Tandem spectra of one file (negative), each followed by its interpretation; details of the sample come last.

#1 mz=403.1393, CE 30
96.8588 51
195.0630 100 C10H11O4-
207.0629 49 C11H11O4-
ID: Likely formula C21H24O8 ([M-H]-, ion C21H23O8-). Confidence 0.97.
Chance of each structure for C21H24O8 [M-H]-: COc1c(C)c(O)c(C(C)=O)c(O)c1CC1=C(O)C(C)(C)C(O)=C(C(C)=O)C1=O 11% | Mallotophenone, COc1c(C)c(O)c(C(C)=O)c(O)c1Cc1c(O)c(C(C)=O)c(O)c(C)c1OC 9% | COc1c(C)c(O)c(CC2=C(O)C(C)(C)C(=O)C(C(C)=O)=C2O)c(O)c1C(C)=O 8% | CCC(=O)c1c(O)cc(OC)c(CC2=C(O)C(C)(C)C(O)=C(C(C)=O)C2=O)c1O 6% | Albaspidin AA, CC(=O)C1=C(O)C(CC2=C(O)C(C)(C)C(=O)C(C(C)=O)=C2O)=C(O)C(C)(C)C1=O 5% | something else 61%

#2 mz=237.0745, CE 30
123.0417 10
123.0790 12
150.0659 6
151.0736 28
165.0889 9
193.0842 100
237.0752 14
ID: Precursor loses CO2 to 193.0842, C3H2O3 to 151.0736. Candidate ion formulas, none certain: C6H14N4O4P- (100% of fragment height).

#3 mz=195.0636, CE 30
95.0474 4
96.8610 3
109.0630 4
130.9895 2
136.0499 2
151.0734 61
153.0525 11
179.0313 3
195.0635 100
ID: Precursor loses C2H2O to 153.0525, CO2 to 151.0734. Candidate ion formulas, none certain: C8H10F3O2- (62% of fragment height).

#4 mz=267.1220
235.0950 17 C13H15O4- (loss of CH4O)
236.0992 2
239.0908 2 C12H15O5- (loss of C2H4)
267.1221 100 C14H19O5- (precursor)
ID: Tentative composition C14H19O5-. Confidence 0.64.

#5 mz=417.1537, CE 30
72.6266 43
96.8599 68
181.0479 100 C9H9O4-
209.0788 31 C11H13O4-
ID: Likely formula C22H26O8 ([M-H]-, ion C22H25O8-). Confidence 0.85.
Chance of each structure for C22H26O8 [M-H]-: syringaresinol, COc1cc(C2OCC3C(c4cc(OC)c(O)c(OC)c4)OCC23)cc(OC)c1O 32% | COc1ccc(C(=O)OCC2C(O)COC2c2ccc(OC)c(OC)c2)cc1OC 4% | something else 64%

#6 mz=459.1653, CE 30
96.8623 23
207.1001 95 C12H15O3-
251.0896 100 C13H15O5-
ID: Likely formula C24H28O9 ([M-H]-, ion C24H27O9-). Confidence 0.74.
Chance of each structure for C24H28O9 [M-H]-: COc1c(C)c(O)c(C(C)=O)c(O)c1Cc1c(O)c(C(C)=O)c(O)c2c1OC(C)(C)C(O)C2 36% | C=C(C)C(O)Cc1c(O)c(Cc2c(O)c(C(C)=O)c(O)c(C)c2OC)c(O)c(C(C)=O)c1O 5% | COc1c(C)c(O)c(C(C)=O)c(O)c1Cc1c(O)c2c(c(C(C)=O)c1O)OC(C)(C)C(O)C2 5% | something else 54%

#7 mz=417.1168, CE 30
83.0111 34
165.0536 33 C9H9O3-
209.0426 100 C10H9O5-
ID: Likely formula C21H22O9 ([M-H]-, ion C21H21O9-). Confidence 0.76.

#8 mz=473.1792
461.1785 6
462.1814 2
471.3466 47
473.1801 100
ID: Tentative composition C25H29O9-. This scan alone may not settle the call.

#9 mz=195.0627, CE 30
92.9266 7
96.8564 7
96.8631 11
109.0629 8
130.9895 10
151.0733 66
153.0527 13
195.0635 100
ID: Precursor loses C3H2O3 to 109.0629.

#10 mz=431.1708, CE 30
111.0423 2
153.0526 10
164.0446 10
179.1045 22
192.0400 10 C10H8O4-•
195.0640 3
207.0635 33 C11H11O4-
223.0951 100 C12H15O4-
431.1665 4 C23H27O8- (precursor)
ID: [M-H]- of C23H28O8; a weak lead is Aspidin AB, CCCC(=O)c1c(O)c(CC2=C(O)C(C)(C)C(=O)C(C(C)=O)=C2O)c(O)c(C)c1OC or something close to it. Confidence 0.52.
Chance of each structure for C23H28O8 [M-H]-: Aspidin AB, CCCC(=O)c1c(O)c(CC2=C(O)C(C)(C)C(=O)C(C(C)=O)=C2O)c(O)c(C)c1OC 10% | CCCC(=O)c1c(O)c(C)c(OC)c(CC2=C(O)C(C)(C)C(O)=C(C(C)=O)C2=O)c1O 8% | CCCC(=O)c1c(O)c(C)c(O)c(CC2=C(O)C(C)(C)C(=O)C(C(C)=O)=C2O)c1OC 5% | CCCC(=O)C1=C(O)C(CC2=C(O)C(C)(C)C(=O)C(C(C)=O)=C2O)=C(O)C(C)(C)C1=O 4% | something else 73%

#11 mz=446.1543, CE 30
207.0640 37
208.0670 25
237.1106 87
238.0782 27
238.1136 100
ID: Candidate ion formulas, none certain: C21H24N3O8- (100% of fragment height).

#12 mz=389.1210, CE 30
181.0477 100 C9H9O4-
195.0631 59 C10H11O4-
207.0630 54 C11H11O4-
389.1212 74 C20H21O8- (precursor)
ID: Tentative composition C20H21O8-. Confidence 0.58.

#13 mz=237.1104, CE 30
153.0528 6
193.1208 27 C12H17O2- (loss of CO2)
237.1105 100 C13H17O4- (precursor)
ID: Ion formula C13H17O4-; adduct and structure open. Confidence 0.91.

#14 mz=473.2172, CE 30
235.0946 50 C13H15O4-
237.1108 100 C13H17O4-
ID: Likely formula C26H34O8 ([M-H]-, ion C26H33O8-). Confidence 0.75.

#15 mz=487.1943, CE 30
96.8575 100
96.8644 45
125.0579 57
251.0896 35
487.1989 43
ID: Tentative composition C26H31O9-. This scan alone may not settle the call. Much of the strong signal is not assigned to this ion.

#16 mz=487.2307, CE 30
237.1108 100 C13H17O4-
249.1099 46 C14H17O4-
487.2325 17 C27H35O8- (precursor)
ID: Tentative composition C27H35O8-. Confidence 0.81.
